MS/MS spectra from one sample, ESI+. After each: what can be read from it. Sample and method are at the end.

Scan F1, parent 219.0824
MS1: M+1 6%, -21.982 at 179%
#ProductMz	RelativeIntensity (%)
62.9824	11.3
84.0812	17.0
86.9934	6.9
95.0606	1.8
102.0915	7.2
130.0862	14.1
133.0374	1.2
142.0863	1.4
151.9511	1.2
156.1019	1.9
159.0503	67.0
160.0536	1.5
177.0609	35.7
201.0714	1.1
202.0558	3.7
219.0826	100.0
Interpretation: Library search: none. No confident formula. tR 82 s. Collision energy 30.

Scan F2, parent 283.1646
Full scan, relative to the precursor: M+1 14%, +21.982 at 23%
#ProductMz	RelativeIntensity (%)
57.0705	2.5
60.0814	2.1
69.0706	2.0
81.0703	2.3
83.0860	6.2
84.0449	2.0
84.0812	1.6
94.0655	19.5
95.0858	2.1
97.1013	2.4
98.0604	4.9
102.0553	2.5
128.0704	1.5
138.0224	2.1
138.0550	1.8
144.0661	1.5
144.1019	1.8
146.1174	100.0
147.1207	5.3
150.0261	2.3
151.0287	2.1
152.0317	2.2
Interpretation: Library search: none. Tentative formulas, best first: C14H23N2O4+, score 0.64. Top candidate: [M+H]+ of C14H22N2O4. Assuming C14H23N2O4+: fragments: 146.1174 C7H16NO2+, 98.0604 C5H8NO+, 94.0655 C6H8N+, 83.0860 C6H11+. tR 104 s. Collision energy 30.

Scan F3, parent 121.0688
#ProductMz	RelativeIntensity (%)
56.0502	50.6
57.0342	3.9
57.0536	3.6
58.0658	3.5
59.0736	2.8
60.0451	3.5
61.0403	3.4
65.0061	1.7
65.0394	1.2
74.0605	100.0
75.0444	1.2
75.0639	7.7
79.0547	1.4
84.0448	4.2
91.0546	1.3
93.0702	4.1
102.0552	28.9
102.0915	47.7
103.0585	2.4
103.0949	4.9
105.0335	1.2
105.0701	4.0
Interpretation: C4H10NO3+; most likely C4H9NO3 as [M+H]+. No structure assigned. Likely class: Carboxylic acids and derivatives. What was isolated is the M+1 isotope of that ion. The spectrum may be mixed. tR 91 s. Collision energy 30.

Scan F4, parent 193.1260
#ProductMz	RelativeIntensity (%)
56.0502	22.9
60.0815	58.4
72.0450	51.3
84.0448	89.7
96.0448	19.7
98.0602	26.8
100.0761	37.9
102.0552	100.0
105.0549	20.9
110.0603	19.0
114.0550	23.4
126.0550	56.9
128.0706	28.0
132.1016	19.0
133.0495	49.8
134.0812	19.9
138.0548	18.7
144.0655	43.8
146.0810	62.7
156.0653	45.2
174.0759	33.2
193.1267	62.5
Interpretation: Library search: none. No confident formula. The spectrum may be mixed. tR 100 s. Collision energy 30.

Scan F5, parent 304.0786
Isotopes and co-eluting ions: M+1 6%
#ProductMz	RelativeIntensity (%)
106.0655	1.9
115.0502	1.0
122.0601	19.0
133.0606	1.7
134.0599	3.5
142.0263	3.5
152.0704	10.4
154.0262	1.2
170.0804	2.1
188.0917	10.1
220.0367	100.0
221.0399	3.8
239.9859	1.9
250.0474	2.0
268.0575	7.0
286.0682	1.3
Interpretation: C10H19KNO7+; most likely C10H19NO7 as [M+K]+. No structure assigned. Another ion of the same compound would help confirm this. tR 86 s. Collision energy 30.
Fragment ions: m/z 122.0601 C7H8NO+; m/z 152.0704 C8H10NO2+; m/z 188.0917 C8H14NO4+; m/z 220.0367 C9H11KNO3+

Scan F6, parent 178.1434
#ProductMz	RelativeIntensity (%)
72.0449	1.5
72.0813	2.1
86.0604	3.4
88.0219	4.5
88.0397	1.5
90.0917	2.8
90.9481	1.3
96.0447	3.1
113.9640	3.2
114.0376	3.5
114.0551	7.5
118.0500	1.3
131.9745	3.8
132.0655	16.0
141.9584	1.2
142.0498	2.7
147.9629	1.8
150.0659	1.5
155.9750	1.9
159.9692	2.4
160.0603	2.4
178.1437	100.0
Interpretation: Best ion formula, uncertain: C8H20NO3+. Another ion of the same compound would help confirm this. The spectrum may be mixed. tR 102 s. Collision energy 30.

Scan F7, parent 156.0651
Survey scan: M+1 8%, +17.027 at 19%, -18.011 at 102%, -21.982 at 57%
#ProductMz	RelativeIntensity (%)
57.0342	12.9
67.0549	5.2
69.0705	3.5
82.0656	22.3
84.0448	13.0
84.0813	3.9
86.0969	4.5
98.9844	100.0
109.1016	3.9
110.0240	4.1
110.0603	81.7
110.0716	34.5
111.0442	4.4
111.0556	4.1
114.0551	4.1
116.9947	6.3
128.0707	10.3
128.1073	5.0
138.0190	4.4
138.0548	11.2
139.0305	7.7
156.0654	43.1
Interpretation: Ion formula C7H10NO3+; adduct and structure open. tR 94 s. Collision energy 30.
Fragment ions: m/z 57.0342 C3H5O+; m/z 67.0549 C5H7+; m/z 82.0656 C5H8N+; m/z 84.0448 C4H6NO+; m/z 110.0240 C5H4NO2+; m/z 110.0603 C6H8NO+; m/z 111.0442 C6H7O2+; m/z 114.0551 C5H8NO2+; m/z 128.0707 C6H10NO2+; m/z 138.0548 C7H8NO2+; m/z 156.0654 C7H10NO3+ (precursor)

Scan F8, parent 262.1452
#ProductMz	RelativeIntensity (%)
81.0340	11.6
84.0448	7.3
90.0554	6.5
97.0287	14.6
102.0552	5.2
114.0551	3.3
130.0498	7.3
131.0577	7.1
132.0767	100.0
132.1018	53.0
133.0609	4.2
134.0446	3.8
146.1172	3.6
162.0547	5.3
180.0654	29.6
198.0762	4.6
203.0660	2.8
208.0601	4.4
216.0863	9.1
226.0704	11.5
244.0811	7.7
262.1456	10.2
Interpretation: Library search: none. No confident formula. By mass alone: 132.1018 C6H14NO2+, 130.0498 C5H8NO3+, 102.0552 C4H8NO2+, 97.0287 C5H5O2+, 90.0554 C3H8NO2+, 84.0448 C4H6NO+, 81.0340 C5H5O+. tR 96 s. Collision energy 30.

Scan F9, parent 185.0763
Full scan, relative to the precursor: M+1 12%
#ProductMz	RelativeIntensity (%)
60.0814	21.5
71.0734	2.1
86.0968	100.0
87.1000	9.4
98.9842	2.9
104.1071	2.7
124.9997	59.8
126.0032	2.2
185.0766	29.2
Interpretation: [M]+ of C5H15NO4P: Phosphocholine, C[N+](C)(C)CCOP(=O)([O-])O. What was isolated is the M+1 isotope of that ion. tR 87 s. Collision energy 30.

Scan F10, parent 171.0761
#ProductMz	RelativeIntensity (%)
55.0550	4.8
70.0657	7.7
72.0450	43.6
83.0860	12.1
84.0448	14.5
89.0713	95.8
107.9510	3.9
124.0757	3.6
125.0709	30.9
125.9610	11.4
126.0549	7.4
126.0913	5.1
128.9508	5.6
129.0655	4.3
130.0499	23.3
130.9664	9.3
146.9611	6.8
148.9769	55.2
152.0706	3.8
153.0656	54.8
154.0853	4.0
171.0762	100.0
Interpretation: [M+H-H2O]+ of C7H12N2O4; best candidate, uncertain: Aceglutamide, CC(=O)NC(CCC(N)=O)C(=O)O. The spectrum may be mixed. tR 105 s. Collision energy 30.
Fragment ions: m/z 55.0550 C4H7+; m/z 70.0657 C4H8N+; m/z 72.0450 C3H6NO+; m/z 83.0860 C6H11+; m/z 84.0448 C4H6NO+; m/z 89.0713 C3H9N2O+; m/z 125.0709 C6H9N2O+; m/z 126.0549 C6H8NO2+; m/z 129.0655 C5H9N2O2+; m/z 130.0499 C5H8NO3+; m/z 153.0656 C7H9N2O2+; m/z 171.0762 C7H11N2O3+ (precursor)
Candidates for C7H12N2O4 [M+H-H2O]+, with the chance of each: Aceglutamide, CC(=O)NC(CCC(N)=O)C(=O)O: 51%; none of these: 49%

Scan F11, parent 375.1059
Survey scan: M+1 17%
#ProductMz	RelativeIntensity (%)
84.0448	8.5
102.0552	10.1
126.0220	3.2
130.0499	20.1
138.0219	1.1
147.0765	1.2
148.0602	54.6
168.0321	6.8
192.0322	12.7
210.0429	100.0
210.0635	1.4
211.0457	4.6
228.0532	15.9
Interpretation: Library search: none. Tentative formulas, best first: C13H20N4O7P+, score 0.54. Top candidate: [M+H]+ of C13H19N4O7P. Assuming C13H20N4O7P+: peaks explained: 228.0532 C8H11N3O3P+, 148.0602 C5H10NO4+, 130.0499 C5H8NO3+, 102.0552 C4H8NO2+, 84.0448 C4H6NO+. tR 92 s. Collision energy 30.

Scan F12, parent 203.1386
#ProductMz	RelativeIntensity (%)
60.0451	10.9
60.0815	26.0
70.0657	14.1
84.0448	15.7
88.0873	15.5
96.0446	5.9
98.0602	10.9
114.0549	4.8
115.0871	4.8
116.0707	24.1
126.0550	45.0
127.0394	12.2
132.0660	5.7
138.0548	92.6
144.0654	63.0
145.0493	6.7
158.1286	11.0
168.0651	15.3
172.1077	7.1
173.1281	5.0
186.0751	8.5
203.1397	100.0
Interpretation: Best ion formula, uncertain: C9H19N2O3+. The spectrum may be mixed. tR 99 s. Collision energy 30.
Fragment ions: m/z 60.0451 C2H6NO+; m/z 60.0815 C3H10N+; m/z 70.0657 C4H8N+; m/z 84.0448 C4H6NO+; m/z 96.0446 C5H6NO+; m/z 98.0602 C5H8NO+; m/z 114.0549 C5H8NO2+; m/z 115.0871 C5H11N2O+; m/z 116.0707 C5H10NO2+; m/z 126.0550 C6H8NO2+; m/z 132.0660 C5H10NO3+; m/z 144.0654 C6H10NO3+; m/z 173.1281 C8H17N2O2+; m/z 203.1397 C9H19N2O3+ (precursor)
Candidates for C9H19N2O3 [M]+, with the chance of each: C[N+](C)(C)CC(=O)NCCCC(=O)O (in silico): 14%; none of these: 86%

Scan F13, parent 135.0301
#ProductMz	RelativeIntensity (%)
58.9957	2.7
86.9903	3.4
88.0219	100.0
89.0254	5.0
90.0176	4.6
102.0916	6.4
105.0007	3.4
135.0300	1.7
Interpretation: [M+H]+ of C4H7NO2S, probably Thiazolidine-4-carboxylic acid, O=C(O)C1CSCN1. What was isolated is the M+1 isotope of that ion. The spectrum may be mixed. tR 103 s. Collision energy 30.

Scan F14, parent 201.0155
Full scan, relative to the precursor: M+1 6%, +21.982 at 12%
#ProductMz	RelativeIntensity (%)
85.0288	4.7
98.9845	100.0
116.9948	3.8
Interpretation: C4H10O7P+; most likely C4H9O7P as [M+H]+. No structure assigned. tR 93 s. Collision energy 30.
Fragment ions: m/z 85.0288 C4H5O2+; m/z 98.9845 H4O4P+
Candidates for C4H9O7P [M+H]+, with the chance of each: Erythrose 4-phosphate, O=CC(O)C(O)COP(=O)(O)O: 37%; Erythrulose 1-phosphate, O=C(COP(=O)(O)O)C(O)CO: 3%; none of these: 60%

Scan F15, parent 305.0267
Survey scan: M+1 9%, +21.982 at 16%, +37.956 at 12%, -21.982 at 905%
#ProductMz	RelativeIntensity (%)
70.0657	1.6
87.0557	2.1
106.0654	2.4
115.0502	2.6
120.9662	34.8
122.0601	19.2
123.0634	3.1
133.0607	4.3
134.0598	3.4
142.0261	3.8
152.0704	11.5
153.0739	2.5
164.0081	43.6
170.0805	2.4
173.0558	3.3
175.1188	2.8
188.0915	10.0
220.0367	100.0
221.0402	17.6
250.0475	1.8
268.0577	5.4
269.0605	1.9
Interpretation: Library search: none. No confident formula. Neutral losses: C2H8NO4P to 164.0081. tR 85 s. Collision energy 30.

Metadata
Species: Mus musculus
Instrument: Thermo Q Exactive Orbitrap
Method: positive mode
Material: kidney
Treatment: unilateral ischemia-reperfusion (UIR)
Time: day 21 after surgery
Strain: C57BL/6
Study: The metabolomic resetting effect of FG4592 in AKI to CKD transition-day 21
